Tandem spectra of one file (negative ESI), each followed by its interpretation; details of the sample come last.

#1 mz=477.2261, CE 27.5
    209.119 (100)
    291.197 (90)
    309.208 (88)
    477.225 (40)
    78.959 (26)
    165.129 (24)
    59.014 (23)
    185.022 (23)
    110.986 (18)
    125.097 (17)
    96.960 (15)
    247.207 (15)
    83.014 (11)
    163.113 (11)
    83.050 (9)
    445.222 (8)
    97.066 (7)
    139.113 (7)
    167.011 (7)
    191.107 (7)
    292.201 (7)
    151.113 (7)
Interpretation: Peaks explained: 291.197 C18H27O3-, 209.119 C12H17O3-. Best ion formula, uncertain: C22H38O9P-.

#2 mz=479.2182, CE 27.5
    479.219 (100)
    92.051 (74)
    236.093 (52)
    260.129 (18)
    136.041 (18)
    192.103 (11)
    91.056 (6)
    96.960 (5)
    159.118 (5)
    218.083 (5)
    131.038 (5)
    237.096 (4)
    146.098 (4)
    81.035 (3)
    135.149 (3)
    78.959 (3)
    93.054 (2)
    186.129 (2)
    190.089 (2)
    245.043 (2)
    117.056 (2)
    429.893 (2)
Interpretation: Low-mass fragments fit 159.118 C12H15-, 146.098 C10H12N-, 92.051 C6H6N-, 91.056 C7H7-. Tentative formulas, best first: C19H35N4O8S-, score 0.24.

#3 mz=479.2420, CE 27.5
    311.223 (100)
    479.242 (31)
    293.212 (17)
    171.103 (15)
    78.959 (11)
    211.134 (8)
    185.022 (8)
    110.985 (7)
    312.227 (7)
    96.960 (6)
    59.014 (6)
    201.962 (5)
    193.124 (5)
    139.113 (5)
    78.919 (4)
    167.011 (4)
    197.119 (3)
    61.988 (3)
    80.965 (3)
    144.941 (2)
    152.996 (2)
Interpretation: Assigned ions: 311.223 C18H31O4-, 293.212 C18H29O3-, 171.103 C9H15O3-. Ion C22H40O9P-, likely [M-H]- of C22H41O9P; structure open.
Chance of each structure for C22H41O9P [M-H]-: CCCCCC1OC1CC1OC1CCCCCCCC(=O)OCC(O)COP(=O)(O)OC (in silico) (15%) | not listed (85%)

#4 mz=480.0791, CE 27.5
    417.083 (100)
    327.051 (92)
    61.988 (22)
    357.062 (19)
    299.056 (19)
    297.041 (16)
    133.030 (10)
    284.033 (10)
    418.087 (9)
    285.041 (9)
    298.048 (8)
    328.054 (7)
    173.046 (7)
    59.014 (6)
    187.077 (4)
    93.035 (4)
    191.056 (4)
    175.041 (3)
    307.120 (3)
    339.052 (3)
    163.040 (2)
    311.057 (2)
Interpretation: Low-mass fragments fit 173.046 C7H9O5-, 59.014 C2H3O2-.

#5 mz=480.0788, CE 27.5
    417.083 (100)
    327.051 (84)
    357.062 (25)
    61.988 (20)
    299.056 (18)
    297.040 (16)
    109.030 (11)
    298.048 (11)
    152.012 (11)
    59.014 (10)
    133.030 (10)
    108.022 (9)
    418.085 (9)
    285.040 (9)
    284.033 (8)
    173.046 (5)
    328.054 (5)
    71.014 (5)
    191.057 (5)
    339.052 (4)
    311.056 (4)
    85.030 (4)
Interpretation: Low-mass fragments fit 173.046 C7H9O5-, 109.030 C6H5O2-, 59.014 C2H3O2-.

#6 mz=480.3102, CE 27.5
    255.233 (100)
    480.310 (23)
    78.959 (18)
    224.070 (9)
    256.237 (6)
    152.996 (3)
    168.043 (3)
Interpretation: Fragments: 255.233 C16H31O2-, 224.070 C7H15NO5P-, 78.959 O3P-. Ion C23H47NO7P-, likely [M-H]- of C23H48NO7P; structure open.
Chance of each structure for C23H48NO7P [M-H]-: CCCCCCCCCCCCCCCC(=O)OCC(O)COP(=O)(O)OCCN(C)C (30%) | not listed (70%)

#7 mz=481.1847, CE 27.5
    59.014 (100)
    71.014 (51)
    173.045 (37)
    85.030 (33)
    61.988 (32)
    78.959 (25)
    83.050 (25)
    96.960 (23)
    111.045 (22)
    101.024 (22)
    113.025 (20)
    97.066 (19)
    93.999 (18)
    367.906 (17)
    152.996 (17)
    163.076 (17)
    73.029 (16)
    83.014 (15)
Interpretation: Low-mass fragments fit 111.045 C6H7O2-, 85.030 C4H5O2-, 83.050 C5H7O-, 71.014 C3H3O2-, 59.014 C2H3O2-.

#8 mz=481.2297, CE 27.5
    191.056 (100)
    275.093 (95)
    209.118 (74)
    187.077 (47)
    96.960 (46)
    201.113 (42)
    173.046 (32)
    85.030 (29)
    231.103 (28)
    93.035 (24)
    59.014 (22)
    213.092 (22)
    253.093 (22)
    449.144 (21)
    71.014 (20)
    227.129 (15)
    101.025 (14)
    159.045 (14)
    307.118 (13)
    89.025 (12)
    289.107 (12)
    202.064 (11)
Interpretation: Fragments: 209.118 C12H17O3-, 191.056 C7H11O6-, 187.077 C12H11O2-. Best ion formula, uncertain: C21H37O12-.

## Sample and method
Source given for the study: Phyllostachys edulis
Mass spectrometer: Q Exactive
Data set: Reference metabolome of Phyllostachys edulis, several tissues, redundant spectra removed
